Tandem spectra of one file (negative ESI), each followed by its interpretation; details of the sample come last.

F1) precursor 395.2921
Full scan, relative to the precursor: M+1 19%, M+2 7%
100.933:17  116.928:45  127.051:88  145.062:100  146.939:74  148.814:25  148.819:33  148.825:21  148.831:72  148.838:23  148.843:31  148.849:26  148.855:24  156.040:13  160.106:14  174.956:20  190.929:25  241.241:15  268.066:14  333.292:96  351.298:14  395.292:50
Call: Candidate ion formulas, none certain: C22H39N2O4-, score 0.10. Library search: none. tR 169 s. Collision energy 30.

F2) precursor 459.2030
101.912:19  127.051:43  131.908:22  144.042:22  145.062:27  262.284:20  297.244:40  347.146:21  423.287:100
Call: Formula: undetermined. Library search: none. The spectrum may be mixed. tR 77 s. Collision energy 30.

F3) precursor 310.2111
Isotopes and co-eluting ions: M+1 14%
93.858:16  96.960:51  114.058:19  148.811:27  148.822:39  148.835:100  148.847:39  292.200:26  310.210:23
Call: The ion is C18H29O4-. What was isolated is the M+1 isotope of that ion. tR 94 s. Collision energy 30.

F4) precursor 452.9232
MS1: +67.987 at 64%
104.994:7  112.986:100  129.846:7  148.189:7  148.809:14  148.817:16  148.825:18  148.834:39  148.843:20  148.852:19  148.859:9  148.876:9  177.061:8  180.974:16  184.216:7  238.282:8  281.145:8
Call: Likely inorganic or metal-containing ion. tR 95 s. Collision energy 30.

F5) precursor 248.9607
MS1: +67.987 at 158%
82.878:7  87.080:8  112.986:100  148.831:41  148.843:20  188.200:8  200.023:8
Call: Likely inorganic or metal-containing ion. tR 173 s. Collision energy 30.

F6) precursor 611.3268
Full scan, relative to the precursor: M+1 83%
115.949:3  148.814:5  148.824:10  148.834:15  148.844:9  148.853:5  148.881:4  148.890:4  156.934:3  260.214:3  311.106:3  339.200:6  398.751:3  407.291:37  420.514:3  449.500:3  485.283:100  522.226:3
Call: Formula: undetermined. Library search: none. tR 164 s. Collision energy 30.

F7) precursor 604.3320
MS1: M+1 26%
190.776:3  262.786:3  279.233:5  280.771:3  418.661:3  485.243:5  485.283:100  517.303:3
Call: Candidate ion formulas, none certain: C29H50NO12-, score 0.23. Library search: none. tR 163 s. Collision energy 30.

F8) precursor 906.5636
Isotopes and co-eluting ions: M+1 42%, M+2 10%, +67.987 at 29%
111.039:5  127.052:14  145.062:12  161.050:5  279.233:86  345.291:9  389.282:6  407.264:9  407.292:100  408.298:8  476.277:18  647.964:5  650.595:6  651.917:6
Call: Formula: undetermined. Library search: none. tR 149 s. Collision energy 30.

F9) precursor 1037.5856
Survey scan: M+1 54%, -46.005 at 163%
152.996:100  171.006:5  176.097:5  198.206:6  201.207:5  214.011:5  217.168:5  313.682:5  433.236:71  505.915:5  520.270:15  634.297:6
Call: Best ion formula, uncertain: C50H91N2O16P2-. Class: Glycerophospholipids. This ion alone may not settle the call. tR 104 s. Collision energy 30.
Assigned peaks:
- 152.996: C3H6O5P-
- 171.006: C3H8O6P-

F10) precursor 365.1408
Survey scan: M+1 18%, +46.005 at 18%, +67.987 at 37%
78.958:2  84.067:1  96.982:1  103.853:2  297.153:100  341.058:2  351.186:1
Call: Likely formula C16H26O3S ([M-H+HCOONa]-, ion C17H26NaO5S-). This ion alone may not settle the call. tR 83 s. Collision energy 30.
Assigned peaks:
- 297.153: C16H25O3S- (loss of CHNaO2)

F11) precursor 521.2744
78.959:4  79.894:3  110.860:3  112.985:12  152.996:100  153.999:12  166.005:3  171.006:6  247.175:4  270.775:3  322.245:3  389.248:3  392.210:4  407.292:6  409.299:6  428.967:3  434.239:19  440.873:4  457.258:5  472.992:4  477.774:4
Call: Likely the lipid LPS 18:2 (C24H44NO9P, [M-H]-). What was isolated is the M+1 isotope of that ion. tR 149 s. Collision energy 30.

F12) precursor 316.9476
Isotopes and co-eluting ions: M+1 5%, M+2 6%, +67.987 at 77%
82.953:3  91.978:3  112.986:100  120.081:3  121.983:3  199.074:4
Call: Likely inorganic or metal-containing ion. tR 90 s. Collision energy 30.

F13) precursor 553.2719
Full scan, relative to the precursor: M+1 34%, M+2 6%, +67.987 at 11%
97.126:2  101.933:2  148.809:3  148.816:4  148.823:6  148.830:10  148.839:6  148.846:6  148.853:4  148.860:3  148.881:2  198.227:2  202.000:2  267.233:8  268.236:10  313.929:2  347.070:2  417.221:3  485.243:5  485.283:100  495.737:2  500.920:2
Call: Candidate ion formulas, none certain: C34H37N2O5-, score 0.24. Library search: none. tR 159 s. Collision energy 30.

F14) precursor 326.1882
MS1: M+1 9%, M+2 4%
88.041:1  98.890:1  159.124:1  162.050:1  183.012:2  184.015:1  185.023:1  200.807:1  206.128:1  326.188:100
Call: The ion is C18H29O3S-. What was isolated is the M+1 isotope of that ion. tR 138 s. Collision energy 30.

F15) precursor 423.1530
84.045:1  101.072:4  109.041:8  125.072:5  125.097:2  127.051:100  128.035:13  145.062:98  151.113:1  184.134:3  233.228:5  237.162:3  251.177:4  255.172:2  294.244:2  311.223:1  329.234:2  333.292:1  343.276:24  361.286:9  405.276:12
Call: Candidate ion formulas, none certain: C18H23N4O8-, score 0.28. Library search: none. The spectrum may be mixed. tR 76 s. Collision energy 30.

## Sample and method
Species: Helicoverpa armigera
Acquired on: Thermo Fusion Tribrid Orbitrap
Medium: artificial diet
Time: mid response (12-24 h)
Material: whole larvae
Method: negative mode
Treatment: artificial diet (control)
This injection: sample source: Mid
Data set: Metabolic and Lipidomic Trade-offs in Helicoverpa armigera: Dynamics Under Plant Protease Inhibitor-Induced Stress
